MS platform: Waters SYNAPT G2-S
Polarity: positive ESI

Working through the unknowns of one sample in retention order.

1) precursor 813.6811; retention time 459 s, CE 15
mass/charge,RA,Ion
86.0978,112,
124.9987,31,
184.0734,999,C5H15NO4P+
185.0786,32,
630.3190,32,
736.6186,31,
812.1554,31,
813.6741,83,
813.6918,41,C47H94N2O6P+ precursor
Annotation: Lipid SM 42:2;O2 (C47H93N2O6P, [M+H]+); chains and positions are not fixed. A better scan would help confirm this. (p = 0.93) The spectrum may be mixed.

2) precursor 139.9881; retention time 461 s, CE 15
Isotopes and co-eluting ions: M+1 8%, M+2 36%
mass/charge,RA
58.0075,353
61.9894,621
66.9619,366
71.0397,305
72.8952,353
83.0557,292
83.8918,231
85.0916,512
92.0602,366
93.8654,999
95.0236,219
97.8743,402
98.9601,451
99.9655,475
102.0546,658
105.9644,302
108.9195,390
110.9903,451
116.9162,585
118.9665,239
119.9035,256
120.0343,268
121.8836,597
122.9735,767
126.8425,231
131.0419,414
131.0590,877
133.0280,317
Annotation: No annotation.

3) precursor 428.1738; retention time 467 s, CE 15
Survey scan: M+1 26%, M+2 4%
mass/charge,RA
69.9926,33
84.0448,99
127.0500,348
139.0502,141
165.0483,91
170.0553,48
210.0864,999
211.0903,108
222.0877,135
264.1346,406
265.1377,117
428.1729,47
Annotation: No confident match or formula.

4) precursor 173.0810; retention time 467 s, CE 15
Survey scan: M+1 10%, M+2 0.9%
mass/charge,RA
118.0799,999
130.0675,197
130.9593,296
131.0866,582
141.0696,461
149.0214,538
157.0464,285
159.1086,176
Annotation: No confident match or formula.

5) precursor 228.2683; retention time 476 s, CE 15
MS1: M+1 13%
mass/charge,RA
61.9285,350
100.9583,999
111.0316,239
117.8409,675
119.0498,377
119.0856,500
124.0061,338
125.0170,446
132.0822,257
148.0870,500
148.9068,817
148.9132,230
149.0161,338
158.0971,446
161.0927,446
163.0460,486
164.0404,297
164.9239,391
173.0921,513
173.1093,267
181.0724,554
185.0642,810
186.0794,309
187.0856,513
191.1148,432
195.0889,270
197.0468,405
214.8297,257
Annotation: Ion formula probably C15H34N+. Much of the strong signal is not assigned to this ion.

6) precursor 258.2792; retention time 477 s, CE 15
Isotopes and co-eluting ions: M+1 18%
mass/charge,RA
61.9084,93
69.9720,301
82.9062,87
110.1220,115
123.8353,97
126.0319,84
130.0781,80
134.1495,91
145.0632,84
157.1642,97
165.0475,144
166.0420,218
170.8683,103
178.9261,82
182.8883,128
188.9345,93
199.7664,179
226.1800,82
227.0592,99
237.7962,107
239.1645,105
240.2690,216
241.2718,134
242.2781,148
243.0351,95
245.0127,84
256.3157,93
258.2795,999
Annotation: Ion formula probably C16H36NO+. A better scan would help confirm this. Much of the strong signal is not assigned to this ion.

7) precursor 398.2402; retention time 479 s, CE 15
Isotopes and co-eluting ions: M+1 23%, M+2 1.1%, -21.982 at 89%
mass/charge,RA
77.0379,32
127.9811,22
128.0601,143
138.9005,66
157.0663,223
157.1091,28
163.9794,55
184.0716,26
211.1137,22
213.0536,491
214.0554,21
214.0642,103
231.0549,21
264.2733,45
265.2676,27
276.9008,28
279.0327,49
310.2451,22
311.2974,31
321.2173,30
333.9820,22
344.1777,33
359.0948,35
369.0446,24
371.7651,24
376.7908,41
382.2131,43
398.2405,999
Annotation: Ion formula probably C21H33N3NaO3+. This ion alone may not settle the call.

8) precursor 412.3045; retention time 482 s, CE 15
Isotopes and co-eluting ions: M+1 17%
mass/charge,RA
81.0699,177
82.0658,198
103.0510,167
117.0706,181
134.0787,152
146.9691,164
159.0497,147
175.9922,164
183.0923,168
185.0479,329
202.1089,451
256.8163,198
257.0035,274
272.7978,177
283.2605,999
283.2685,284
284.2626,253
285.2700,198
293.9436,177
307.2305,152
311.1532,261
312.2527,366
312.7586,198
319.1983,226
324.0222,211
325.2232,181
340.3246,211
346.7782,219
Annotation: Unknown.

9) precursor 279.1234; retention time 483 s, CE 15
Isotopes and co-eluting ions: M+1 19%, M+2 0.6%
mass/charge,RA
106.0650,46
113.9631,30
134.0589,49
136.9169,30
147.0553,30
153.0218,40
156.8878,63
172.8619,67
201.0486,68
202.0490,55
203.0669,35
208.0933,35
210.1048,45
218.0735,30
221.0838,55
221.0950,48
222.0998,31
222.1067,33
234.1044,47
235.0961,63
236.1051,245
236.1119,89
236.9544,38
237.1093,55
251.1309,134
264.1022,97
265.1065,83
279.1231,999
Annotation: Precursor loses CO to 251.1309, CH3NO to 234.1044. Formula candidates: C16H15N4O+, score 0.47.

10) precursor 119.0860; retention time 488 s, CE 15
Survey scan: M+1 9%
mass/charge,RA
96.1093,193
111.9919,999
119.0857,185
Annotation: Ion formula C9H11+; adduct and structure open. A better scan would help confirm this. Much of the strong signal is not assigned to this ion.

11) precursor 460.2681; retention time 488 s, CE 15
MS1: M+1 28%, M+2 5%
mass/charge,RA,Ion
81.0708,45,C6H9+
91.0556,102,
92.0571,54,
107.0856,106,C8H11+
108.0914,38,
117.0715,50,
119.0855,999,C9H11+
135.0793,92,
156.8895,39,
159.0827,37,
163.0332,51,
165.0501,101,
167.0472,47,
184.0738,55,
187.0260,39,
210.0886,74,
235.7829,53,
253.1294,49,
271.1136,59,
278.2128,38,
300.1867,44,
312.2079,63,
320.8633,73,
361.7993,49,
415.2097,40,
415.2697,38,
440.0579,42,
443.2610,54,
Annotation: Ion formula probably C26H38NO6+. A better scan would help confirm this. (p = 0.75).
Structure candidates for C26H34O6 [M+NH4]+, most likely first: 18% Cinobufagin, CC(=O)OC1C(c2ccc(=O)oc2)C2(C)CCC3C(CCC4CC(O)CCC43C)C23OC13; 82% none of these

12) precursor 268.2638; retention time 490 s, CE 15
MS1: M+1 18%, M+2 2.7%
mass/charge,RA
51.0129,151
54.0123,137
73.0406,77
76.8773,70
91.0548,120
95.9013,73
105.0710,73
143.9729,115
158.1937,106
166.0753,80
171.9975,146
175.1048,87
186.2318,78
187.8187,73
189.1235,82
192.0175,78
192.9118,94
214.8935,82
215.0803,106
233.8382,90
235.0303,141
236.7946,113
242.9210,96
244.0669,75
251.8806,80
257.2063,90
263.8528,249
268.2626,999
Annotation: Unknown.

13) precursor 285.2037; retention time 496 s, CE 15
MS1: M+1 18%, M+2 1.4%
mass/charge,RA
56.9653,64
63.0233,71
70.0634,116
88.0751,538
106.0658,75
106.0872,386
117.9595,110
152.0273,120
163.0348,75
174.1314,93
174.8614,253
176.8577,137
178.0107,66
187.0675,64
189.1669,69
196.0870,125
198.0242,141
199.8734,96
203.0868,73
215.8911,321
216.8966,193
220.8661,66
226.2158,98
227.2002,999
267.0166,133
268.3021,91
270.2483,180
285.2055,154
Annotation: Unassigned.

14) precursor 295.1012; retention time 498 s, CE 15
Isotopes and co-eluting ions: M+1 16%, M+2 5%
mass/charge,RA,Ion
92.0503,37,
104.0495,31,
106.0656,36,
109.0108,31,
119.0607,39,C7H7N2+ loss of C9H8N2S
129.0461,31,
131.0614,128,C8H7N2+ loss of C8H8N2S
132.0678,29,
133.0766,578,C8H9N2+ loss of C8H6N2S
134.0807,32,
136.0218,332,C7H6NS+ loss of C9H9N3
137.0274,32,
163.0329,950,C8H7N2S+ loss of C8H8N2
164.0374,156,
165.0281,60,
207.0787,33,
220.0877,43,C14H10N3+ loss of C2H5NS
221.0945,72,
222.0980,43,
222.1037,45,C14H12N3+ loss of C2H3NS
236.1188,367,C15H14N3+ loss of CHNS
237.1246,141,
237.1301,37,
238.1290,30,
261.1141,43,C16H13N4+ loss of H2S
280.0764,64,
295.1011,999,C16H15N4S+ precursor
Annotation: Ion formula probably C16H15N4S+. (p = 0.69)

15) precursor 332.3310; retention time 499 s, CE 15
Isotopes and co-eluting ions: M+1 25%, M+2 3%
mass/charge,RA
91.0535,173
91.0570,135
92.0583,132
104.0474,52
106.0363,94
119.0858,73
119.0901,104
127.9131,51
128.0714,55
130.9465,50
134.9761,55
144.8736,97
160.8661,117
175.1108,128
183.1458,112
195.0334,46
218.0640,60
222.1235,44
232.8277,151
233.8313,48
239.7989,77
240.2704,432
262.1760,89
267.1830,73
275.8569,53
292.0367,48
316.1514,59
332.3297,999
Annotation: [M]+ of C23H42N; a weak lead is Benzyl-dimethyl-tetradecylammonium, CCCCCCCCCCCCCC[N+](C)(C)Cc1ccccc1 or something close to it.

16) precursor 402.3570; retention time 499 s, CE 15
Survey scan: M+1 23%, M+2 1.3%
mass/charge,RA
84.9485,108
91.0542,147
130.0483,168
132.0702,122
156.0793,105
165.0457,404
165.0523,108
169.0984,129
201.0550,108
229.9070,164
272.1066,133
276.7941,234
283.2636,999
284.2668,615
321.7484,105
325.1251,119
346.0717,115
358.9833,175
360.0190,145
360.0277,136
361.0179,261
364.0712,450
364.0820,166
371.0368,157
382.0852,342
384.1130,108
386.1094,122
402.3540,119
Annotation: Ion formula C23H48NO4+; adduct and structure open. A better scan would help confirm this. Much of the strong signal is not assigned to this ion.

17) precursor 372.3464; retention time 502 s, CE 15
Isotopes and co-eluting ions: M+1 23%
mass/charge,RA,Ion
82.0739,68,
109.1025,51,C8H13+
115.9314,50,
148.0237,38,
151.0734,33,
165.0474,46,
234.1049,39,
244.8025,33,
254.0584,36,
283.2643,999,C18H35O2+ loss of C4H11NO
283.8287,64,
284.2668,84,
285.2696,50,
310.3110,30,
311.3159,70,
353.0638,61,
355.8721,31,
357.7117,38,
372.3472,103,C22H46NO3+ precursor
Annotation: Ion formula probably C22H46NO3+. (p = 0.84)

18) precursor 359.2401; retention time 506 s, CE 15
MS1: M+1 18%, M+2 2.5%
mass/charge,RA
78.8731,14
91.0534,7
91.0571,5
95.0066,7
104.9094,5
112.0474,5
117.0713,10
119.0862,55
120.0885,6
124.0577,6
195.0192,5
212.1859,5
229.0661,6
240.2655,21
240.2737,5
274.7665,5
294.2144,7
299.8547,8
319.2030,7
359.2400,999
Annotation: Ion formula probably C17H36NaO6+. This ion alone may not settle the call.

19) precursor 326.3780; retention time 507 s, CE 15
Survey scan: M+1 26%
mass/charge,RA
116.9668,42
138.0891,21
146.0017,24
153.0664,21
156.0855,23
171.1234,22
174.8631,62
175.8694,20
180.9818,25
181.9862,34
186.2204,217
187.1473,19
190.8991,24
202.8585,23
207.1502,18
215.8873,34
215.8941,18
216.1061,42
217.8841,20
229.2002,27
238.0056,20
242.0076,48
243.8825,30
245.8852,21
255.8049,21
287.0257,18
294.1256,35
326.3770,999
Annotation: Ion formula probably C22H48N+.
